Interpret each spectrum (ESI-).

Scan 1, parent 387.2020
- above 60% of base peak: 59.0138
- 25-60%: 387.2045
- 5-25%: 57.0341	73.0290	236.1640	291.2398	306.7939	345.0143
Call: Composition C19H31O8-; not identified further. This scan alone may not settle the call. The spectrum may be mixed. Retention time: 246 s. Collision energy 30.
Peaks: 387.2045: precursor; 73.0290: C3H5O2-; 59.0138: C2H3O2-; 57.0341: C3H5O-

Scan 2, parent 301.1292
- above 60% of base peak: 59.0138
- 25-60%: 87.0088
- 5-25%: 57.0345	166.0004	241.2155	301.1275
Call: Tentative composition C14H21O7-. The spectrum may be mixed. Retention time: 250 s. Collision energy 30.
Peaks: 301.1275: precursor; 87.0088: C3H3O3-; 59.0138: C2H3O2-; 57.0345: C3H5O-

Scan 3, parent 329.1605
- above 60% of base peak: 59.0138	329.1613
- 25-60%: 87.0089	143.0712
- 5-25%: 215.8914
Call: Tentative composition C16H25O7-. This scan alone may not settle the call. The spectrum may be mixed. Retention time: 250 s. Collision energy 30.
Peaks: 329.1613: precursor; 143.0712: C7H11O3- (loss of C9H14O4); 87.0089: C3H3O3-; 59.0138: C2H3O2-

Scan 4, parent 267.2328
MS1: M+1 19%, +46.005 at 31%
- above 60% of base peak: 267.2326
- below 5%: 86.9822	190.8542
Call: Composition C17H31O2-; not identified further. This scan alone may not settle the call. Retention time: 247 s. Collision energy 30.

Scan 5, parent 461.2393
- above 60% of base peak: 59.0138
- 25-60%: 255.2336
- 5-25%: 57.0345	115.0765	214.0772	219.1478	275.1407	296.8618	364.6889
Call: Composition C22H37O10-; not identified further. This scan alone may not settle the call. The spectrum may be mixed. Retention time: 248 s. Collision energy 30.
Peaks: 255.2336: C16H31O2-; 115.0765: C6H11O2-; 59.0138: C2H3O2-; 57.0345: C3H5O-

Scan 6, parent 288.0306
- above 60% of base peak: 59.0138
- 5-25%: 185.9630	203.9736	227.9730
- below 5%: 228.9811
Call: Candidate ion formulas, none certain: C11H12Cl2N3O2- 0.69. Top candidate: [M-H]- of C11H13Cl2N3O2. Assuming C11H12Cl2N3O2-: assigned ions: 227.9730 C8H4Cl2N3O-, 203.9736 C6H4Cl2N3O-, 185.9630 C6H2Cl2N3-, 59.0138 C2H3O2-. The spectrum may be mixed. Retention time: 250 s. Collision energy 30.

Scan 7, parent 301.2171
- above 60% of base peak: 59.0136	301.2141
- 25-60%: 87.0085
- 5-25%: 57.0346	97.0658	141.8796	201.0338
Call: Unknown. The spectrum may be mixed. Retention time: 249 s. Collision energy 30.

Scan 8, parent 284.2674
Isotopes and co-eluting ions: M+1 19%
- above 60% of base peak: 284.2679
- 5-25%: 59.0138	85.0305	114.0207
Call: Composition C18H35O2-; not identified further. The selected precursor is its M+1 isotope peak. Retention time: 247 s. Collision energy 30.

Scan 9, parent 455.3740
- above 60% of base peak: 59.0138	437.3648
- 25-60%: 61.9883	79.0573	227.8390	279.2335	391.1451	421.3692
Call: Tentative composition C27H51O5-. The spectrum may be mixed. Retention time: 251 s. Collision energy 30.
Peaks: 437.3648: C27H49O4- (loss of H2O); 279.2335: C18H31O2- (loss of C9H20O3); 59.0138: C2H3O2-

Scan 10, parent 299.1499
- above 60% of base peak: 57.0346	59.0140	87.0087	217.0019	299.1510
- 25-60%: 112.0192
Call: Tentative composition C15H23O6-. This scan alone may not settle the call. The spectrum may be mixed. Retention time: 247 s. Collision energy 30.
Peaks: 299.1510: precursor; 87.0087: C3H3O3-; 59.0140: C2H3O2-; 57.0346: C3H5O-

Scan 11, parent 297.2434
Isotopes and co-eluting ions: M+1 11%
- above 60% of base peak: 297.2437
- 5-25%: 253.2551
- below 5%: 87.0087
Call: Composition C18H33O3-; not identified further. This scan alone may not settle the call. Retention time: 249 s. Collision energy 30.

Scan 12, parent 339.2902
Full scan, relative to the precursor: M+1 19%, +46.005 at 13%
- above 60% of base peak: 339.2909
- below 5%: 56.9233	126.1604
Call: Tentative composition C21H39O3-. This scan alone may not settle the call. Retention time: 249 s. Collision energy 30.

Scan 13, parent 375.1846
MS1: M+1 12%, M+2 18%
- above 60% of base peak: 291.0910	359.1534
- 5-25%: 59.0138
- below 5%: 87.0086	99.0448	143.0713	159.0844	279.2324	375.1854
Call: Candidate ion formulas, none certain: C18H31O6S- 0.48. Retention time: 250 s. Collision energy 30.

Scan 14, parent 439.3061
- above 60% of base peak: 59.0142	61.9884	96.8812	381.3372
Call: Tentative composition C25H43O6-. This scan alone may not settle the call. The spectrum may be mixed. Retention time: 246 s. Collision energy 30.

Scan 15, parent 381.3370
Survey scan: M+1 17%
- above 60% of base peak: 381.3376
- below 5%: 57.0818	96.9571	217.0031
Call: Composition C24H45O3-; not identified further. This scan alone may not settle the call. Retention time: 247 s. Collision energy 30.

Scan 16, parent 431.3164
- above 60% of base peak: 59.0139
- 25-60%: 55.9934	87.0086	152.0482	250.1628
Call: Tentative composition C27H43O4-. Retention time: 246 s. Collision energy 30.
Peaks: 152.0482: C8H8O3-•; 87.0086: C3H3O3-; 59.0139: C2H3O2-

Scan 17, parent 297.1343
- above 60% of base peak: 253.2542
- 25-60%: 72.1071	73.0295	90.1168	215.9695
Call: Tentative composition C15H21O6-. This scan alone may not settle the call. The spectrum may be mixed. Retention time: 247 s. Collision energy 30.

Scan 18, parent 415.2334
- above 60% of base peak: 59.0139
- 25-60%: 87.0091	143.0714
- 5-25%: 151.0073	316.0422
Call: Tentative composition C21H35O8-. The spectrum may be mixed. Retention time: 247 s. Collision energy 30.
Peaks: 143.0714: C7H11O3-; 87.0091: C3H3O3-; 59.0139: C2H3O2-

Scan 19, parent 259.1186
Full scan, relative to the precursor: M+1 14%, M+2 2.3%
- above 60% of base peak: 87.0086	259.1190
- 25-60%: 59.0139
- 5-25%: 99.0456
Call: Ion C12H19O6-, likely [M+HCOO]- of C11H18O4; structure open. Retention time: 248 s. Collision energy 30.
Peaks: 259.1190: precursor; 99.0456: C5H7O2- (loss of C7H12O4); 87.0086: C3H3O3- (loss of C9H16O3); 59.0139: C2H3O2-

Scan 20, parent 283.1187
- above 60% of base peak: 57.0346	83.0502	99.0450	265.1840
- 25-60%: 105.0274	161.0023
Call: Composition C14H19O6-; not identified further. This scan alone may not settle the call. The spectrum may be mixed. Retention time: 247 s. Collision energy 30.
Peaks: 99.0450: C5H7O2- (loss of C9H12O4); 83.0502: C5H7O-; 57.0346: C3H5O-

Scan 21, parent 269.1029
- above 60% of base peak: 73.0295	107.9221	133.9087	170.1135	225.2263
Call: Tentative composition C13H17O6-. This scan alone may not settle the call. The spectrum may be mixed. Retention time: 249 s. Collision energy 30.

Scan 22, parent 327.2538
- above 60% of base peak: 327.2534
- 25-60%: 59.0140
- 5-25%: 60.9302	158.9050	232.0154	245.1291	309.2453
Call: Tentative composition C19H35O4-. The spectrum may be mixed. Retention time: 245 s. Collision energy 30.

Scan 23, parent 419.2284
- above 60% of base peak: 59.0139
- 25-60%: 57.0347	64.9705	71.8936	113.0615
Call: Tentative composition C20H35O9-. The spectrum may be mixed. Retention time: 248 s. Collision energy 30.
Peaks: 113.0615: C6H9O2-; 59.0139: C2H3O2-; 57.0347: C3H5O-

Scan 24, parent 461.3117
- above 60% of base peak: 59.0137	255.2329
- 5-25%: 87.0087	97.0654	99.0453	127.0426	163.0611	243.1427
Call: Tentative composition C24H45O8-. This ion alone may not settle the call. The spectrum may be mixed. Retention time: 246 s. Collision energy 30.
Peaks: 255.2329: C16H31O2-; 163.0611: C6H11O5-; 99.0453: C5H7O2-; 97.0654: C6H9O-; 87.0087: C3H3O3-; 59.0137: C2H3O2-

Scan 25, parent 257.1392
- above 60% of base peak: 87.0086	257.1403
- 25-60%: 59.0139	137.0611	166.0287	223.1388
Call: Tentative composition C13H21O5-. The spectrum may be mixed. Retention time: 246 s. Collision energy 30.
Peaks: 257.1403: precursor; 137.0611: C8H9O2- (loss of C5H12O3); 87.0086: C3H3O3- (loss of C10H18O2); 59.0139: C2H3O2- (loss of C11H18O3)

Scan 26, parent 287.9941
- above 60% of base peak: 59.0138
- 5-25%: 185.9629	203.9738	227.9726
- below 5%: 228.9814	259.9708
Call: Candidate ion formulas, none certain: C8H8N3O5P2- 0.27. Precursor loses C2H4O2 to 227.9726. Retention time: 247 s. Collision energy 30.

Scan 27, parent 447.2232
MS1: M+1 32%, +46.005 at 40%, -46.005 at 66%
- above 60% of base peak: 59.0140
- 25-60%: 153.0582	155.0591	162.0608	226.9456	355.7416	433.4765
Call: Composition C21H35O10-; not identified further. This scan alone may not settle the call. Some main peaks are unassigned, so the spectrum may be mixed. Retention time: 249 s. Collision energy 30.

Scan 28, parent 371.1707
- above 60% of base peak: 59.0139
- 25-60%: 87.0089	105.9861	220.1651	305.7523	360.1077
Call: Composition C18H27O8-; not identified further. This scan alone may not settle the call. The spectrum may be mixed. Retention time: 248 s. Collision energy 30.
Peaks: 87.0089: C3H3O3-; 59.0139: C2H3O2-

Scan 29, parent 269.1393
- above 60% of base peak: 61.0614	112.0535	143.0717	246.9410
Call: Tentative composition C14H21O5-. The spectrum may be mixed. Retention time: 245 s. Collision energy 30.
Peaks: 143.0717: C7H11O3- (loss of C7H10O2)

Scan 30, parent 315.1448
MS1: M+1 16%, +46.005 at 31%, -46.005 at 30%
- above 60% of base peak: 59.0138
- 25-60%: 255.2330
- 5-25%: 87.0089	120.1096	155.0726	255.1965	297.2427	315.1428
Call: Tentative composition C15H23O7-. This scan alone may not settle the call. Retention time: 245 s. Collision energy 30.
Peaks: 315.1428: precursor; 87.0089: C3H3O3-; 59.0138: C2H3O2-

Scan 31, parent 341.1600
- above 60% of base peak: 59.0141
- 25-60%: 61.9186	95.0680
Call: Tentative composition C17H25O7-. The spectrum may be mixed. Retention time: 245 s. Collision energy 30.

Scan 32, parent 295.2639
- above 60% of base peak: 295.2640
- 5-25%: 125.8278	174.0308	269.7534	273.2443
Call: Tentative composition C19H35O2-. This scan alone may not settle the call. The spectrum may be mixed. Retention time: 246 s. Collision energy 30.

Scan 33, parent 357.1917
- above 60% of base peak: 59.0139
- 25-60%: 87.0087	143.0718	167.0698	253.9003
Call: Tentative composition C18H29O7-. The spectrum may be mixed. Retention time: 249 s. Collision energy 30.
Peaks: 143.0718: C7H11O3-; 87.0087: C3H3O3-; 59.0139: C2H3O2-

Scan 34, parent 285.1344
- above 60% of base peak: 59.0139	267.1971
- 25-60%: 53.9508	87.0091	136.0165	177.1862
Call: Tentative composition C14H21O6-. This scan alone may not settle the call. The spectrum may be mixed. Retention time: 248 s. Collision energy 30.
Peaks: 136.0165: C7H4O3-•; 87.0091: C3H3O3- (loss of C11H18O3); 59.0139: C2H3O2-

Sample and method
MS platform: Thermo Orbitrap ID-X Tribrid
Run type: pooled QC
Method: negative mode lipidomics, C18
Sample: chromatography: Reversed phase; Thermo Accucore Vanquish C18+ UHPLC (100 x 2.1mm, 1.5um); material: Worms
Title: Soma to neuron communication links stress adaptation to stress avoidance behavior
